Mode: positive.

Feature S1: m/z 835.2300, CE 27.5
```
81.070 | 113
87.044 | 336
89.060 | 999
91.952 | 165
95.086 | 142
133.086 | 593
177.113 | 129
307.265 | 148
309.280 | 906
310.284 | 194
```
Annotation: Low-mass fragments fit 95.086 C7H11+, 89.060 C4H9O2+, 87.044 C4H7O2+, 81.070 C6H9+. Possible markers: 89.060 (polyethylene glycol unit). The spectrum may be mixed. It comes off at 363 s.

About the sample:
Organism: Mus musculus
MS platform: Thermo Q Exactive Orbitrap
Material: blood plasma
Treatment: vehicle
Medium: control diet
Sample metadata: sample source: Plasma; chromatography: Reversed phase; Thermo Acclaim C30 (150 x 2.1mm,3um); diet: ctrl
Project: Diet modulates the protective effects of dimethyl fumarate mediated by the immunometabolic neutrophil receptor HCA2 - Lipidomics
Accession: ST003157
